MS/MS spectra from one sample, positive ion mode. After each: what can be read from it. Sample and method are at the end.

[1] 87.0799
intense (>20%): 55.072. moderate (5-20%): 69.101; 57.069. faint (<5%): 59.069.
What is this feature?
Ion formula probably C5H11O+. A better scan would help confirm this. Much of the strong signal is not assigned to this ion. RT = 12.1 min

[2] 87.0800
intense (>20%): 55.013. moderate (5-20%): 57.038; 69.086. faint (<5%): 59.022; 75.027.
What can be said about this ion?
Ion formula probably C5H11O+. A better scan would help confirm this. Much of the strong signal is not assigned to this ion. RT = 12.1 min

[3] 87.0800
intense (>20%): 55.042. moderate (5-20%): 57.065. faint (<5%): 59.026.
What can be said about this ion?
Ion formula probably C5H11O+. A better scan would help confirm this. Much of the strong signal is not assigned to this ion. RT = 12.1 min

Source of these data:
Organism or sample type: Homo sapiens
Mass spectrometer: LTQ Orbitrap Velos (Thermo Scientific)
Sample: material: maternal plasma
Project: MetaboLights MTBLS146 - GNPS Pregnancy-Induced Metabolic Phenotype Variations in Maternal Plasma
